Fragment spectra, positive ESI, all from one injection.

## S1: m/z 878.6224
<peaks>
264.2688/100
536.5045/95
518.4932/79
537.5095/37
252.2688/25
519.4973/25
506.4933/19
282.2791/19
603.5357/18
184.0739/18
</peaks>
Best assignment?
Tentatively the lipid Hex2Cer 34:1;O3 (C46H87NO14, [M+H]+). (p = 0.87). RT 9.9 min.
Fragment ions: 184.0739 C9H12O4+• | 252.2688 C17H34N+ | 264.2688 C18H34N+ | 282.2791 C18H36NO+ | 506.4933 C33H64NO2+ | 518.4932 C34H64NO2+ | 536.5045 C34H66NO3+ | 603.5357 C39H71O4+

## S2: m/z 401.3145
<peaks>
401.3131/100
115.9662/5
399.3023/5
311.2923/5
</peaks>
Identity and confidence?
Tentative composition C23H42N2NaO2+. This ion alone may not settle the call. RT 8.2 min.

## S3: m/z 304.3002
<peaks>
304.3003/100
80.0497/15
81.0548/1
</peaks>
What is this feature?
Cetylpyridinium, CCCCCCCCCCCCCCCC[n+]1ccccc1 or a close isomer (C21H38N, [M]+). (p = 0.91). RT 7.8 min.
Fragment ions: 80.0497 C5H6N+ | 304.3003 C21H38N+ (precursor)
Ranked candidates for C21H38N [M]+: Cetylpyridinium, CCCCCCCCCCCCCCCC[n+]1ccccc1 (0.91) | not listed (0.09)

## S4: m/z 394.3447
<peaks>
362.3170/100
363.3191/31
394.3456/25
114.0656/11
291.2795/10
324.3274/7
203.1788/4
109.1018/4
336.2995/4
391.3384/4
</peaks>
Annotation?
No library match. Formula: undetermined. Precursor loses CH4O to 362.3170. Low-mass fragments fit 114.0656 C4H8N3O+. RT 8.1 min.

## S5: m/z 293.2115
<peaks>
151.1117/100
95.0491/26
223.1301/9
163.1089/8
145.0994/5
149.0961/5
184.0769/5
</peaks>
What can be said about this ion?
Tentative composition C18H29O3+. (p = 0.90). RT 7.7 min.
Fragment ions: 95.0491 C6H7O+ | 149.0961 C10H13O+ | 151.1117 C10H15O+
Ranked candidates for C18H28O3 [M+H]+: Mueggelone, CCC=CCC1OC1C=CC1CCCCCCCC(=O)O1 (0.16) | 12,13(S)-EOTrE, CCC=CCC1OC1=CC=CCCCCCCCC(=O)O (0.05) | not listed (0.79)

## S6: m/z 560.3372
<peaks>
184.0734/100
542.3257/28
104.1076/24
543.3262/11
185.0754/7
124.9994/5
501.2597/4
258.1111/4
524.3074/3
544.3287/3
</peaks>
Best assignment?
Ion C28H51NO8P+, likely [M+H]+ of C28H50NO8P; structure open. (p = 0.99). RT 6.0 min.
Fragment ions: 104.1076 C5H14NO+ | 124.9994 C2H6O4P+ | 184.0734 C5H15NO4P+ | 501.2597 C25H42O8P+ loss of C3H9N | 542.3257 C28H49NO7P+ loss of H2O

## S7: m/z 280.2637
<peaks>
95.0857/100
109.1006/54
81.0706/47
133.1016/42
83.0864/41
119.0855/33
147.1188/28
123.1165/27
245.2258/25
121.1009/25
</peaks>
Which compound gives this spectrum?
Tentatively the lipid FA 18:2 amide (C18H33NO, [M+H]+). (p = 0.65). RT 8.0 min.
Fragment ions: 81.0706 C6H9+ | 83.0864 C6H11+ | 95.0857 C7H11+ | 109.1006 C8H13+ | 119.0855 C9H11+ | 121.1009 C9H13+ | 123.1165 C9H15+ | 133.1016 C10H13+ | 245.2258 C18H29+ loss of H2O + NH3

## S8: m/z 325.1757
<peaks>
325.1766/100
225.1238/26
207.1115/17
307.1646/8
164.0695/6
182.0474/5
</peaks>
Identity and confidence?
Tentative composition C16H25N2O5+. (p = 0.64). RT 3.2 min.
Fragment ions: 225.1238 C11H17N2O3+ | 307.1646 C16H23N2O4+ loss of H2O | 325.1766 C16H25N2O5+ (precursor)
Ranked candidates for C16H24N2O5 [M+H]+: CC(C)(C)OC(=O)NC(CO)CNC(=O)OCc1ccccc1 (0.22) | Z-DAP(BOC)-OL, CC(C)(C)OC(=O)NCC(CO)NC(=O)OCc1ccccc1 (0.07) | not listed (0.71)

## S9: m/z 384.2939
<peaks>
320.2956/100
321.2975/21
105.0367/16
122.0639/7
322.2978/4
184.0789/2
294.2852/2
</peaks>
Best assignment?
Tentative composition C22H42NO2S+. (p = 0.58). RT 7.5 min.
Fragment ions: 105.0367 C4H9OS+ | 122.0639 C4H12NOS+ | 320.2956 C21H38NO+ loss of CH4OS

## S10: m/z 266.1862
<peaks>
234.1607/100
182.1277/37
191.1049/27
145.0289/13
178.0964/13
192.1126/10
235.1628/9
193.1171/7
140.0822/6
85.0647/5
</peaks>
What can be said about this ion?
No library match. Formula: undetermined. Precursor loses CH4O to 234.1607. Low-mass fragments fit 85.0647 C5H9O+. RT 4.5 min.

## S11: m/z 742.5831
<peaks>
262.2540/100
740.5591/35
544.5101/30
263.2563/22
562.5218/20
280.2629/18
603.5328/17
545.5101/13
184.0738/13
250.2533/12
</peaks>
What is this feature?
Composition C42H80NO9+; not identified further. RT 10.5 min.

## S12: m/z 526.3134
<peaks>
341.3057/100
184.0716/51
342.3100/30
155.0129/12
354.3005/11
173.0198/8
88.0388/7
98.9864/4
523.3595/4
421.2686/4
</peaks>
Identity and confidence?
Tentatively the lipid LPS 18:0 (C24H48NO9P, [M+H]+). (p = 0.57). RT 7.5 min.
Fragment ions: 88.0388 C3H6NO2+ | 341.3057 C21H41O3+ | 354.3005 C21H40NO3+

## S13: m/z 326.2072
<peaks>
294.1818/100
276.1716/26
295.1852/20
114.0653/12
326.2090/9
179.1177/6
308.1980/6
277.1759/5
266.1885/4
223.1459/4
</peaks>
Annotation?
Tentative composition C16H28N3O4+. (p = 0.59). RT 4.0 min.
Fragment ions: 114.0653 C4H8N3O+ | 179.1177 C10H15N2O+ | 276.1716 C15H22N3O2+ loss of CH6O2 | 294.1818 C15H24N3O3+ loss of CH4O | 308.1980 C16H26N3O3+ loss of H2O | 326.2090 C16H28N3O4+ (precursor)

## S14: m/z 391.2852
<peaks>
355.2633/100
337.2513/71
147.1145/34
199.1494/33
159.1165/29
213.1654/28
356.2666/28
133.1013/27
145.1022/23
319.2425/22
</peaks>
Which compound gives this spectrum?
Ion C24H39O4+, likely [M+H]+ of C24H38O4; structure open. Likely class: Steroids and steroid derivatives. A better scan would help confirm this. (p = 0.76). RT 6.1 min.
Fragment ions: 133.1013 C10H13+ | 159.1165 C12H15+ | 319.2425 C24H31+ loss of H8O4 | 337.2513 C24H33O+ loss of 3 H2O | 355.2633 C24H35O2+ loss of 2 H2O
Ranked candidates: CC(CCC(=O)O)C1CCC2C3CC(=O)C4CC(O)CCC4(C)C3CCC12C as [M+H]+ (0.14) | 3beta,7beta-Dihydroxychol-5-en-24-oic Acid, CC(CCC(=O)O)C1CCC2C3C(O)C=C4CC(O)CCC4(C)C3CCC12C as [M+H]+ (0.06) | Muricholic acid, CC(CCC(=O)O)C1CCC2C3C(O)C(O)C4CC(O)CCC4(C)C3CCC12C as [M+H-H2O]+ (0.04) | 12alpha-hydroxy-3-oxo-5beta-cholan-24-oate, CC(CCC(=O)O)C1CCC2C3CCC4CC(=O)CCC4(C)C3CC(O)C12C as [M+H]+ (0.03) | not listed (0.73)

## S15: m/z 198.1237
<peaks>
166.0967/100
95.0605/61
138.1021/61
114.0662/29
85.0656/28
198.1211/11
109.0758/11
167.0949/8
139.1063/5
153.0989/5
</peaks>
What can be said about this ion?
Ion C9H16N3O2+, likely [M+H]+ of C9H15N3O2; structure open. (p = 0.81). RT 0.4 min.
Fragment ions: 85.0656 C5H9O+ | 95.0605 C5H7N2+ | 109.0758 C6H9N2+ loss of C3H7NO2 | 114.0662 C4H8N3O+ loss of C5H8O | 138.1021 C7H12N3+ loss of C2H4O2 | 166.0967 C8H12N3O+ loss of CH4O

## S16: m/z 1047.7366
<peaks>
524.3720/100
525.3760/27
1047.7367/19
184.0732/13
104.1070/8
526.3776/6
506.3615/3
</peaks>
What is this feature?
Composition C52H109N2O14P2+; not identified further. Much of the strong signal is not assigned to this ion. RT 7.6 min.

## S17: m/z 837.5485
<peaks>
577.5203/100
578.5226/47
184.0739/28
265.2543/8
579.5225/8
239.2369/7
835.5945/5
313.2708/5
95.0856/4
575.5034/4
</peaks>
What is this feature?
Probably PI 34:1, C43H81O13P, as [M+H]+. This ion alone may not settle the call. (p = 0.84). RT 9.8 min.
Fragment ions: 95.0856 C7H11+ | 239.2369 C16H31O+ | 577.5203 C37H69O4+

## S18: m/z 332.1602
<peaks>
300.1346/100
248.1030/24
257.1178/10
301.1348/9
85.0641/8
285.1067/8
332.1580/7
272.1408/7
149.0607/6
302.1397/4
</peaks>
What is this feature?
Tentative composition C17H22N3O4+. (p = 0.70). RT 4.0 min.
Fragment ions: 85.0641 C5H9O+ | 248.1030 C12H14N3O3+ loss of C5H8O | 257.1178 C16H17O3+ loss of CH5N3O | 300.1346 C16H18N3O3+ loss of CH4O | 332.1580 C17H22N3O4+ (precursor)

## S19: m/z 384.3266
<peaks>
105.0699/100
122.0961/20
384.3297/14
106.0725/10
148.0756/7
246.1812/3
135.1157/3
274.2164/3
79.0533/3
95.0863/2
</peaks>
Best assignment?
Ion C26H42NO+, likely [M+H]+ of C26H41NO; structure open. (p = 0.72). RT 9.1 min.
Fragment ions: 105.0699 C8H9+ | 122.0961 C8H12N+ | 148.0756 C9H10NO+ | 384.3297 C26H42NO+ (precursor)

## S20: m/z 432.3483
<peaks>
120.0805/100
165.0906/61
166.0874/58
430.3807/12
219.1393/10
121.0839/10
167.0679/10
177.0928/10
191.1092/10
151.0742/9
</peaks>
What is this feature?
Likely N-Stearoyl phenylalanine, CCCCCCCCCCCCCCCCCC(=O)NC(Cc1ccccc1)C(=O)O or a close isomer (C27H45NO3, [M+H]+). A better scan would help confirm this. (p = 0.73). RT 9.4 min.
Fragment ions: 120.0805 C8H10N+ | 165.0906 C10H13O2+
Ranked candidates for C27H45NO3 [M+H]+: N-Stearoyl phenylalanine, CCCCCCCCCCCCCCCCCC(=O)NC(Cc1ccccc1)C(=O)O (0.73) | not listed (0.27)

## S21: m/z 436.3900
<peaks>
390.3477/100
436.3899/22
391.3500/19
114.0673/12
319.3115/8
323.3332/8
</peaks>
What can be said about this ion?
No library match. Candidate ion formulas, none certain: C26H50N3O2+, score 0.49. Precursor loses C2H6O to 390.3477. RT 9.1 min.

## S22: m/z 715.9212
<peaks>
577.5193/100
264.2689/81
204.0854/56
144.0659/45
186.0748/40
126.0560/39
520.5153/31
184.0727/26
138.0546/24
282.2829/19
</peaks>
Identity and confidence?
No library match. Formula: undetermined. Low-mass fragments fit 144.0659 C6H10NO3+, 138.0546 C7H8NO2+. RT 9.3 min.

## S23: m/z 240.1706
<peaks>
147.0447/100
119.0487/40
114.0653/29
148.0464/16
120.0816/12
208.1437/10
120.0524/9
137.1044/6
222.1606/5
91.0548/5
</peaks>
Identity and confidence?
Tentative composition C12H22N3O2+. The call may need more than this one scan. Much of the strong signal is not assigned to this ion. RT 3.4 min.

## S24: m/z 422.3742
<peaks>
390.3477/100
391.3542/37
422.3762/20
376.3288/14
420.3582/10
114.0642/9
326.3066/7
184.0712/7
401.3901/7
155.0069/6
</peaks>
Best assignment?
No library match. Candidate ion formulas, none certain: C25H48N3O2+, score 0.39. Precursor loses CH4O to 390.3477. RT 8.8 min.

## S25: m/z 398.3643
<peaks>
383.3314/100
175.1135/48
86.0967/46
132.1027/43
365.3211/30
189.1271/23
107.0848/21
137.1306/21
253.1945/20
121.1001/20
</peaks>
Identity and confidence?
Composition C24H48NO3+; not identified further. A better scan would help confirm this. Much of the strong signal is not assigned to this ion. RT 9.4 min.

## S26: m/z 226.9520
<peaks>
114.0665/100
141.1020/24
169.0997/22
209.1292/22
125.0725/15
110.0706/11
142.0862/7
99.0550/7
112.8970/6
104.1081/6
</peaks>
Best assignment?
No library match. Formula: undetermined. RT 0.2 min.

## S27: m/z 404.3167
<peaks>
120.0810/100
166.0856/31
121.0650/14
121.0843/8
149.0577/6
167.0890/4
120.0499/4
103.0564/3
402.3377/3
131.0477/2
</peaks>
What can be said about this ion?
Likely Phe-C16:0, CCCCCCCCCCCCCCCC(=O)NC(Cc1ccccc1)C(=O)O or a close isomer (C25H41NO3, [M+H]+). (p = 0.81). RT 8.8 min.
Fragment ions: 120.0810 C8H10N+ | 121.0650 C8H9O+ | 166.0856 C9H12NO2+
Ranked candidates for C25H41NO3 [M+H]+: Phe-C16:0, CCCCCCCCCCCCCCCC(=O)NC(Cc1ccccc1)C(=O)O (0.81) | not listed (0.19)

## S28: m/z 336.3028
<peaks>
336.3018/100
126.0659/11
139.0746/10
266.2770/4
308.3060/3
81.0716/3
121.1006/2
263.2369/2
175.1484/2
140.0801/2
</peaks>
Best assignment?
Tentative composition C20H38N3O+. A better scan would help confirm this. (p = 0.66). RT 7.7 min.
Fragment ions: 121.1006 C9H13+ | 126.0659 C5H8N3O+ | 139.0746 C6H9N3O+• | 175.1484 C13H19+ | 263.2369 C18H31O+ loss of C2H7N3 | 308.3060 C19H38N3+ loss of CO | 336.3018 C20H38N3O+ (precursor)

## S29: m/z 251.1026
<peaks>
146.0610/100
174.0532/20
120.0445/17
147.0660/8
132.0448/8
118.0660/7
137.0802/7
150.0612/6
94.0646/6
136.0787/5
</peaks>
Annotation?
Ion C12H15N2O4+, likely [M+H]+ of C12H14N2O4; structure open. A better scan would help confirm this. (p = 0.87). RT 3.1 min.
Fragment ions: 94.0646 C6H8N+ | 118.0660 C8H8N+ | 120.0445 C7H6NO+ | 132.0448 C8H6NO+ | 146.0610 C9H8NO+
Ranked candidates for C12H14N2O4 [M+H]+: 2-(furan-2-yl)-5-(2S,3S,4-trihydroxybutyl)pyrazine, OCC(O)C(O)Cc1cnc(-c2ccco2)cn1 (0.14) | 2-(furan-2-yl)-6-(2S,3S,4-trihydroxybutyl)pyrazine, OCC(O)C(O)Cc1cncc(-c2ccco2)n1 (0.10) | OCC(O)C(O)C(O)c1cnc2ccccc2n1 (0.04) | not listed (0.72)

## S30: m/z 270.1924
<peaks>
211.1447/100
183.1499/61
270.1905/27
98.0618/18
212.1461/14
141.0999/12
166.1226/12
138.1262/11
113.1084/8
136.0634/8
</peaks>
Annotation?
[M+H]+ of C12H23N5O2; a weak lead is cyclo(L-Leu-Arg), CC(C)CC1NC(=O)C(CCCNC(=N)N)NC1=O or something close to it. A better scan would help confirm this. (p = 0.56). RT 0.7 min.
Fragment ions: 166.1226 C10H16NO+ | 183.1499 C10H19N2O+ loss of C2H5N3O | 211.1447 C11H19N2O2+ loss of CH5N3 | 270.1905 C12H24N5O2+ (precursor)
Ranked candidates for C12H23N5O2 [M+H]+: cyclo(L-Leu-Arg), CC(C)CC1NC(=O)C(CCCNC(=N)N)NC1=O (0.56) | CCC(C)C1NC(=O)C(CCCNC(=N)N)NC1=O (in silico) (0.05) | not listed (0.39)

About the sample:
Source given for the study: food metagenome
Mass spectrometer: maXis
Material: food
Method: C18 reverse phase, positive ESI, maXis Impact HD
Extract: ethanol-water
Title: GFOP - Food - Plate1-26;28
